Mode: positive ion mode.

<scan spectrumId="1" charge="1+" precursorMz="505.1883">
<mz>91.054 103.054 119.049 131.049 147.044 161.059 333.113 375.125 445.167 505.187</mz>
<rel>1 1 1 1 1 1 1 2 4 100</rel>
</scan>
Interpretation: Mass differences fit C2H4O2 to 445.167. Fragments with one fitting formula: 103.054 C8H7+, 91.054 C7H7+. Often a marker: 91.054 (benzyl or tropylium); isomers are possible. RT = 4.7 min Energy setting: 60.

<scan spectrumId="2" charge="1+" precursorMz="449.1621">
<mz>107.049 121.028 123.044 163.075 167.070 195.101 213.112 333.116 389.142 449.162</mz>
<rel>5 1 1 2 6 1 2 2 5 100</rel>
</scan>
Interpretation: Ion C17H30NaO12+, likely [M+Na]+ of C17H30O12; structure open. RT = 4.7 min Energy setting: 60.
Fragment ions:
- 449.162: C17H30NaO12+ precursor
- 389.142: C15H26NaO10+ loss of C2H4O2
- 333.116: C12H22NaO9+
- 213.112: C11H17O4+
- 195.101: C11H15O3+
- 167.070: C9H11O3+
- 163.075: C10H11O2+
- 123.044: C7H7O2+
- 121.028: C7H5O2+
- 107.049: C7H7O+

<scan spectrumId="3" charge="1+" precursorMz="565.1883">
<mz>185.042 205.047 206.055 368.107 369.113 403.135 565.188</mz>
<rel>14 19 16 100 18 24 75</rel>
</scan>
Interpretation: Ion C25H34NaO13+, likely [M+Na]+ of C25H34O13; structure open. RT = 4.7 min Energy setting: 60.
Ranked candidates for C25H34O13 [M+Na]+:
- 0.13 COc1cc(C(O)C(CO)Oc2c(O)cc(CCCO)cc2OC2OC(CO)C(O)C(O)C2O)ccc1O
- 0.87 other
Fragment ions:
- 565.188: C25H34NaO13+ precursor
- 403.135: C19H24NaO8+
- 368.107: C15H21NaO9+•
- 206.055: C9H11NaO4+•
- 205.047: C9H10NaO4+
- 185.042: C6H10NaO5+

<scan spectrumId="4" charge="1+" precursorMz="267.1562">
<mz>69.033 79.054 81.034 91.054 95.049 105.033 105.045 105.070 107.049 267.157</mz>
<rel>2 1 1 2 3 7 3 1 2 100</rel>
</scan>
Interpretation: Tentative composition C13H24NaO4+. RT = 4.7 min Energy setting: 60.
Fragment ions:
- 267.157: C13H24NaO4+ precursor
- 107.049: C7H7O+
- 105.070: C8H9+
- 105.033: C7H5O+
- 95.049: C6H7O+
- 91.054: C7H7+
- 81.034: C5H5O+
- 79.054: C6H7+
- 69.033: C4H5O+

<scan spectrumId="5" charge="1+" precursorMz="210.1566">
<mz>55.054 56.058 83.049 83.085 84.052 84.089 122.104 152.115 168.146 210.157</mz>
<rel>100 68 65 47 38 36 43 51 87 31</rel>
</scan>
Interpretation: Ion formula C13H21O2+; adduct and structure open. What was isolated is the M+1 isotope of that ion. RT = 4.7 min Energy setting: 60.

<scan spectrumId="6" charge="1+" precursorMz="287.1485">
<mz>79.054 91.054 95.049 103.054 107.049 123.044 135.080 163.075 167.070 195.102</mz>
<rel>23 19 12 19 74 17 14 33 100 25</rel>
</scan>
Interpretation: Tentatively COc1cc(CCCO)cc(OC)c1OC(CO)CO or a related isomer (C14H22O6, [M+H]+). RT = 4.7 min Energy setting: 60.
Ranked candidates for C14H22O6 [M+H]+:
- 0.37 COc1cc(CCCO)cc(OC)c1OC(CO)CO
- 0.63 other
Fragment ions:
- 195.102: C11H15O3+ loss of C3H8O3
- 167.070: C9H11O3+
- 135.080: C9H11O+
- 123.044: C7H7O2+
- 107.049: C7H7O+
- 103.054: C8H7+
- 95.049: C6H7O+
- 91.054: C7H7+
- 79.054: C6H7+

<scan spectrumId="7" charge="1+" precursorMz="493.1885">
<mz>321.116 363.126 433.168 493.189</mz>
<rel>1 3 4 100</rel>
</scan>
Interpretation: Ion C19H34NaO13+, likely [M+Na]+ of C19H34O13; structure open. RT = 4.8 min Energy setting: 60.
Fragment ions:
- 493.189: C19H34NaO13+ precursor
- 433.168: C17H30NaO11+ loss of C2H4O2
- 363.126: C13H24NaO10+
- 321.116: C11H22NaO9+

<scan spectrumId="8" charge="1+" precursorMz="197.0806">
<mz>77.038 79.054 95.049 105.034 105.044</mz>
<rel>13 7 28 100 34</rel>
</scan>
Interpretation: Ion C10H13O4+, likely [M+H]+ of C10H12O4; structure open. Likely class: Benzene and substituted derivatives. RT = 4.8 min Energy setting: 60.
Ranked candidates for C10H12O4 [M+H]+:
- 0.12 2,3-dihydroxypropyl benzoate, O=C(OCC(O)CO)c1ccccc1
- 0.88 other
Fragment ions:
- 105.034: C7H5O+ loss of C3H8O3
- 95.049: C6H7O+
- 79.054: C6H7+
- 77.038: C6H5+

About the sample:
Species: Quercus ilex
Instrument: Thermo Q Exactive Orbitrap
Time: day 12
Material: leaf
Method: positive mode
Treatment: control (watered, not inoculated)
Sample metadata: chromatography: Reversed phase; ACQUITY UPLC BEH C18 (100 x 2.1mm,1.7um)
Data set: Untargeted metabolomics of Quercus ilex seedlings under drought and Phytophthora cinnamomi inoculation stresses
